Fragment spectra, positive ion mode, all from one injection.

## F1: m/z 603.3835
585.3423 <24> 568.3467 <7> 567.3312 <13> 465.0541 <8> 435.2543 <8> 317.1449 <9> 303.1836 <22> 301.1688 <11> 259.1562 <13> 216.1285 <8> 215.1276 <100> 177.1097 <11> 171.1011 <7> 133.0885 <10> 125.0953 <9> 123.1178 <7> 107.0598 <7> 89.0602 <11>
Fragments with one fitting formula: 107.0598 C6H7N2+, 89.0602 C4H9O2+. No formula scored well. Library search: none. RT = 3.8 min

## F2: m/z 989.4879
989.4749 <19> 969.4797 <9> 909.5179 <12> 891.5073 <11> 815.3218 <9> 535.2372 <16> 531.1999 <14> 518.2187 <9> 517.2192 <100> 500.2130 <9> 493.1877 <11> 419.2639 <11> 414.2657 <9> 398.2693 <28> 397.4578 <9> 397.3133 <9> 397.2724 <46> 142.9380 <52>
Losses from the precursor: HPO3 to 909.5179, H3PO4 to 891.5073. No formula scored well. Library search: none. RT = 4.4 min

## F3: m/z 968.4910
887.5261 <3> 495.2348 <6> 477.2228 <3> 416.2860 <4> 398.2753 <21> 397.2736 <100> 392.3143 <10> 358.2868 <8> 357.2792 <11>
Composition C48H80NaO14S2+; not identified further. The selected precursor is its M+1 isotope peak. RT = 4.4 min

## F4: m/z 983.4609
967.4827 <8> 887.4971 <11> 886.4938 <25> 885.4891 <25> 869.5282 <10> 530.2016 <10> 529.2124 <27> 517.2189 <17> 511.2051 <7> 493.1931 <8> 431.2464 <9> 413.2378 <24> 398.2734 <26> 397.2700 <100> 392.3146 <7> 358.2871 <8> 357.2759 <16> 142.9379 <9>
Tentative composition C48H80KO14S2+. Another ion of the same compound would help confirm this. RT = 4.5 min.
Assigned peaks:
- 357.2759 = C24H37O2+
- 397.2700 = C21H42KO4+
- 885.4891 = C48H78KO10S+ (H2O4S lost)
- 886.4938 = C46H78O12S2+•

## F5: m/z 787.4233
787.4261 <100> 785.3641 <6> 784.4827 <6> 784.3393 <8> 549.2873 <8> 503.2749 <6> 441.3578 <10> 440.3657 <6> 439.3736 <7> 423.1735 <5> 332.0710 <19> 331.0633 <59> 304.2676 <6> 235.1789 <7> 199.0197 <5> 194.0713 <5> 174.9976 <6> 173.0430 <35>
[M+Na]+ of C41H64O13; a weak lead is CC1(C)CCC2(C(=O)O)CCC3(C)C(=CCC4C5(C)CCC(OC6OC(C(=O)O)C(O)C(O)C6OC6OCC(O)C(O)C6O)C(C)(C)C5CCC43C)C2C1 or something close to it. RT = 5.3 min.
Assigned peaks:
- 173.0430 = C7H9O5+
- 199.0197 = C6H8NaO6+
- 439.3736 = C25H52NaO4+
- 440.3657 = C30H48O2+•
- 441.3578 = C26H49O5+
- 503.2749 = C30H40NaO5+
- 787.4261 = precursor
Ranked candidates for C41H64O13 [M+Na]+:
- Momordin Ic, CC1(C)CCC2(C(=O)O)CCC3(C)C(=CCC4C5(C)CCC(OC6OC(C(=O)O)C(O)C(OC7OCC(O)C(O)C7O)C6O)C(C)(C)C5CCC43C)C2C1 30%
- Narcissiflorine, CC1(C)CCC2(C(=O)O)CCC3(C)C(=CCC4C5(C)CCC(OC6OC(C(=O)O)C(OC7OC(CO)C(O)C7O)C(O)C6O)C(C)(C)C5CCC43C)C2C1 19%
- CC1(C)CCC2(C(=O)O)CCC3(C)C(=CCC4C5(C)CCC(OC6OC(C(=O)O)C(O)C(O)C6OC6OCC(O)C(O)C6O)C(C)(C)C5CCC43C)C2C1 4%
- C=C(C)C1CCC2(C(=O)O)CCC3(C)C(CCC4C5(C)CCC(OC6OC(C(=O)O)C(O)C(OC7OCC(O)C(O)C7O)C6O)C(C)(C)C5CCC43C)C12 4%
- not listed 43%

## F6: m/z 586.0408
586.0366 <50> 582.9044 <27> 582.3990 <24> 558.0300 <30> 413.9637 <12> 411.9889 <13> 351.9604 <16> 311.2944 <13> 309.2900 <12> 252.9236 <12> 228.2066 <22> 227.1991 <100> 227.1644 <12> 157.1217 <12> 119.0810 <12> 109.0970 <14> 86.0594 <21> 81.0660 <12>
Fragments with one fitting formula: 119.0810 C4H11N2O2+, 86.0594 C4H8NO+. No formula scored well. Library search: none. RT = 8.6 min

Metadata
Species: Homo sapiens
Acquired on: maXis
Study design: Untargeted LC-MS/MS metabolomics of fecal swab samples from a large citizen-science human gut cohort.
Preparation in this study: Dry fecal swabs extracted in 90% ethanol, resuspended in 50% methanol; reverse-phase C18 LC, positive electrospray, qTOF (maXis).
Material: feces
Extract: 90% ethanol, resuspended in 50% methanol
Clinical group: unhealthy (not otherwise specified)
Data set: AmericanGut3K dataset
